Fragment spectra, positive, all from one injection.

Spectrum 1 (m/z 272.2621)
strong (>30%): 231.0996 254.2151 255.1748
Best ion formula, uncertain: C16H34NO2+. A better scan would help confirm this. Retention time: 11.1 min.

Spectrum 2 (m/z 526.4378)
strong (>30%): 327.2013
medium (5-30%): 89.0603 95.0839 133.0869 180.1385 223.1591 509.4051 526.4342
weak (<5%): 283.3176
C27H60NO8+; most likely C27H56O8 as [M+NH4]+. No structure assigned. Retention time: 11.5 min.
Fragment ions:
180.1385 = C11H18NO+
327.2013 = C14H31O8+
509.4051 = C27H57O8+
526.4342 = C27H60NO8+ (precursor)

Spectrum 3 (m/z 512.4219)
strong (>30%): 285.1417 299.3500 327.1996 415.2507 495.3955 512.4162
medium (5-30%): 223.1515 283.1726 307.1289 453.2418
Best ion formula, uncertain: C26H58NO8+. A better scan would help confirm this. Retention time: 12.3 min.

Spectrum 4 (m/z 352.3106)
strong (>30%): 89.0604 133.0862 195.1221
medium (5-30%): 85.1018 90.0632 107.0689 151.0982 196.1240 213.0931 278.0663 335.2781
By mass alone: 133.0862 C6H13O3+, 89.0604 C4H9O2+, 85.1018 C6H13+. Often a marker: 133.0862 (polyethylene glycol unit), 89.0604 (polyethylene glycol unit); isomers are possible. Retention time: 12.8 min.

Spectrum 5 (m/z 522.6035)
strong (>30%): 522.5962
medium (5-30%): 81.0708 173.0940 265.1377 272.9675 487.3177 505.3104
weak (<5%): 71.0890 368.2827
Best ion formula, uncertain: C36H76N+. A better scan would help confirm this. Retention time: 12.5 min.

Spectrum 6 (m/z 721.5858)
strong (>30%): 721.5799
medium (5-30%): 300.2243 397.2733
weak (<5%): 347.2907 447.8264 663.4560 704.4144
Best ion formula, uncertain: C42H82NaO5S+. Another ion of the same compound would help confirm this. Retention time: 12.7 min.

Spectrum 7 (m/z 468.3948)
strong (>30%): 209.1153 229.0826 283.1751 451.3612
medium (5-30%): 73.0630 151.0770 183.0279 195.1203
[M+NH4]+ of C24H50O7; probably Hexaethylene glycol monododecyl ether, CCCCCCCCCCCCOCCOCCOCCOCCOCCOCCO or a near isomer. Retention time: 11.6 min.
Fragment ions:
283.1751 = C12H27O7+
451.3612 = C24H51O7+
Candidates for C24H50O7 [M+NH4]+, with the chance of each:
0.70 Hexaethylene glycol monododecyl ether, CCCCCCCCCCCCOCCOCCOCCOCCOCCOCCO
0.30 none of these

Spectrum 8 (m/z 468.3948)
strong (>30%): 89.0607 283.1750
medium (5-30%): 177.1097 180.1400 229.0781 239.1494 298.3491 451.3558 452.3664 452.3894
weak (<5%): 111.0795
C24H54NO7+; most likely C24H50O7 as [M+NH4]+. No structure assigned. Likely class: Organooxygen compounds. A better scan would help confirm this. Retention time: 12.4 min.
Fragment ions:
111.0795 = C7H11O+
239.1494 = C10H23O6+
283.1750 = C12H27O7+
Candidates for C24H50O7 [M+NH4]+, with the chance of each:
0.10 Hexaethylene glycol monododecyl ether, CCCCCCCCCCCCOCCOCCOCCOCCOCCOCCO
0.07 CCCCCCCCCCC(C)OCCOCCOCCOCCOCCOCCO (in silico)
0.03 CC(C)CC(C)CC(CC(C)C)OCCOCCOCCOCCOCCOCCO
0.80 none of these

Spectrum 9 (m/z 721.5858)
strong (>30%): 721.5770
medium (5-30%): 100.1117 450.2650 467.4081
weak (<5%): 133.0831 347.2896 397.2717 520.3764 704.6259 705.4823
Best ion formula, uncertain: C42H82NaO5S+. Another ion of the same compound would help confirm this. Retention time: 11.1 min.

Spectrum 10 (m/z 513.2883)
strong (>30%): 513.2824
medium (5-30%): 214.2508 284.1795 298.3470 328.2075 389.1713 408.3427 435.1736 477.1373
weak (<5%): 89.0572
Best ion formula, uncertain: C28H42NaO7+. Another ion of the same compound would help confirm this. Retention time: 11.5 min.

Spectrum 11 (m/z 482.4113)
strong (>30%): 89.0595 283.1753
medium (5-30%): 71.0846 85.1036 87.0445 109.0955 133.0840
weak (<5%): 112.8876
C25H56NO7+; most likely C25H52O7 as [M+NH4]+. No structure assigned. Likely class: Organooxygen compounds. Retention time: 12.1 min.
Fragment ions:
71.0846 = C5H11+
87.0445 = C4H7O2+
283.1753 = C12H27O7+
Candidates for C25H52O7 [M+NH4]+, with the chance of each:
0.28 CCCCCCCCCCCCCOCCOCCOCCOCCOCCOCCO
0.06 CCCCCCCCCCCC(C)OCCOCCOCCOCCOCCOCCO (in silico)
0.66 none of these

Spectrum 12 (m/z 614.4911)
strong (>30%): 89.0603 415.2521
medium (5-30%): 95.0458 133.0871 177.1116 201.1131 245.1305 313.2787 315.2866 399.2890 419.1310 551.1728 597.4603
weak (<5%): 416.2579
Best ion formula, uncertain: C31H68NO10+. Retention time: 12.2 min.
Fragment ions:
89.0603 = C4H9O2+
177.1116 = C8H17O4+
201.1131 = C10H17O4+
415.2521 = C18H39O10+
597.4603 = C31H65O10+
Candidates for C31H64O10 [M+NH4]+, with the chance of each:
0.16 CCCCCCCCCCCCCOCCOCCOCCOCCOCCOCCOCCOCCOCCO
0.84 none of these

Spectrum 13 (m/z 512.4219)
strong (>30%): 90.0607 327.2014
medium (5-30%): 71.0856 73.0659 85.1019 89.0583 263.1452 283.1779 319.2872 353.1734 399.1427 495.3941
Best ion formula, uncertain: C26H58NO8+. A better scan would help confirm this. Retention time: 11.4 min.

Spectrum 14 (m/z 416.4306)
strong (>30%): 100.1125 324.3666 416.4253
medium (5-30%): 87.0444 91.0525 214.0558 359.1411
Best ion formula, uncertain: C29H54N+. A better scan would help confirm this. Retention time: 11.9 min.

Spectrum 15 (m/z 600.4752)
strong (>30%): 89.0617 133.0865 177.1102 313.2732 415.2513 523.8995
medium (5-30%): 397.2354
The ion is C30H66NO10+. A better scan would help confirm this. Retention time: 12.8 min.

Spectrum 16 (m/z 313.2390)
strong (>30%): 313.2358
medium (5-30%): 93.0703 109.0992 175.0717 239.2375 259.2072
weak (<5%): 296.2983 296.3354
C18H33O4+; most likely C18H32O4 as [M+H]+. No structure assigned. Retention time: 11.4 min.

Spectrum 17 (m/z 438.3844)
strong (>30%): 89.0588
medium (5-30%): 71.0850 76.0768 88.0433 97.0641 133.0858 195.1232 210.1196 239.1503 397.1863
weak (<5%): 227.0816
By mass alone: 89.0588 C4H9O2+, 71.0850 C5H11+. Often a marker: 89.0588 (polyethylene glycol unit); isomers are possible. Retention time: 11.1 min.

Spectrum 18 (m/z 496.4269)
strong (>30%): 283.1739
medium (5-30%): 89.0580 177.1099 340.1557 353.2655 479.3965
[M+NH4]+ of C26H54O7; a weak lead is 3,6,9,12,15,18-Hexaoxadotriacontan-1-ol, CCCCCCCCCCCCCCOCCOCCOCCOCCOCCOCCO or something close to it. A better scan would help confirm this. Retention time: 11.5 min.
Fragment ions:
283.1739 = C12H27O7+
479.3965 = C26H55O7+
Candidates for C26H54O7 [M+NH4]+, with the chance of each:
0.56 3,6,9,12,15,18-Hexaoxadotriacontan-1-ol, CCCCCCCCCCCCCCOCCOCCOCCOCCOCCOCCO
0.44 none of these

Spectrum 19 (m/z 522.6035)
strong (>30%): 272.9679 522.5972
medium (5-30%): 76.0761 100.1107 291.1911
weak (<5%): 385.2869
Best ion formula, uncertain: C36H76N+. Retention time: 11.8 min.

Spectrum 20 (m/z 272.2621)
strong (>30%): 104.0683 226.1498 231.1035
Best ion formula, uncertain: C16H34NO2+. A better scan would help confirm this. Retention time: 12.4 min.

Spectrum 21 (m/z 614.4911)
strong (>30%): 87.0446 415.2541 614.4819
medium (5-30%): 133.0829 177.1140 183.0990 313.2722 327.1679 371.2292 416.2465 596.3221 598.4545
Best ion formula, uncertain: C31H68NO10+. Retention time: 11.7 min.
Fragment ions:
87.0446 = C4H7O2+
313.2722 = C19H37O3+
371.2292 = C16H35O9+
415.2541 = C18H39O10+
416.2465 = C17H38NO10+
598.4545 = C30H64NO10+
614.4819 = C31H68NO10+ (precursor)
Candidates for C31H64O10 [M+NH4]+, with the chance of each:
0.20 CCCCCCCCCCCCCOCCOCCOCCOCCOCCOCCOCCOCCOCCO
0.80 none of these

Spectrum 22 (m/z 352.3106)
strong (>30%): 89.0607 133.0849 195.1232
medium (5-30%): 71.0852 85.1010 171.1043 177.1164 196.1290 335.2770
By mass alone: 89.0607 C4H9O2+, 85.1010 C6H13+, 71.0852 C5H11+. Often a marker: 89.0607 (polyethylene glycol unit); isomers are possible. Retention time: 11.7 min.

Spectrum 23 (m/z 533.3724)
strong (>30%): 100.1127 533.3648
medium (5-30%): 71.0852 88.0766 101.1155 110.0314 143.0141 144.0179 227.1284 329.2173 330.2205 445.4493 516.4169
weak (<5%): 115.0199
Best ion formula, uncertain: C26H54NaO9+. Another ion of the same compound would help confirm this. Retention time: 11.3 min.

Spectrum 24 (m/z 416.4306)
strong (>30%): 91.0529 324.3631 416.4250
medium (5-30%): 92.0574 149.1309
Best ion formula, uncertain: C29H54N+. A better scan would help confirm this. Retention time: 12.5 min.

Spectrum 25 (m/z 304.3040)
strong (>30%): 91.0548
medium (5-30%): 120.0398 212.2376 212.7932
Best ion formula, uncertain: C21H38N+. Retention time: 12.2 min.
Fragment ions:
91.0548 = C7H7+
212.2376 = C14H30N+

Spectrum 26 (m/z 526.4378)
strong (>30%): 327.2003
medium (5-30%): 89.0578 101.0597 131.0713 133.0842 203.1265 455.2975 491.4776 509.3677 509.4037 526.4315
C27H60NO8+; most likely C27H56O8 as [M+NH4]+. No structure assigned. A better scan would help confirm this. Retention time: 12.3 min.
Fragment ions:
101.0597 = C5H9O2+
203.1265 = C10H19O4+
327.2003 = C14H31O8+
509.4037 = C27H57O8+
526.4315 = C27H60NO8+ (precursor)

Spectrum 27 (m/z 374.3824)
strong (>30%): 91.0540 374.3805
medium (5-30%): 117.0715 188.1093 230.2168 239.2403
Best ion formula, uncertain: C26H48N+. A better scan would help confirm this. Retention time: 12.3 min.

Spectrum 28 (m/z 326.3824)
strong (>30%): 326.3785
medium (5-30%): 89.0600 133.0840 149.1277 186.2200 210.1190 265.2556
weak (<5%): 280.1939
Best ion formula, uncertain: C22H48N+. Retention time: 11.4 min.

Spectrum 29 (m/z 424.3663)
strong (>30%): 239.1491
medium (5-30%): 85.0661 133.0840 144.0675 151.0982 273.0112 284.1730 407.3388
[M+NH4]+ of C22H46O6; a weak lead is Laureth-5, CCCCCCCCCCCCOCCOCCOCCOCCOCCO or something close to it. Likely class: Organooxygen compounds. Retention time: 10.9 min.
Fragment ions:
239.1491 = C10H23O6+
407.3388 = C22H47O6+
Candidates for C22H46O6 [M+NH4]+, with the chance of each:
0.64 Laureth-5, CCCCCCCCCCCCOCCOCCOCCOCCOCCO
0.12 CCCCCCCCCCC(C)OCCOCCOCCOCCOCCO
0.24 none of these

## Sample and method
Mass spectrometer: 6560 Q-TOF LC/MS
Study design: Untargeted LC-HRMS lipidomics platform applied to zebrafish liver tissue.
Preparation in this study: Lipid extraction of zebrafish liver; LC-MS/MS on an Agilent 6560 ion mobility Q-TOF, MS2 acquisition of pooled QC samples.
Run type: pooled QC
Title: Lipidomics of zebrafish liver tissues
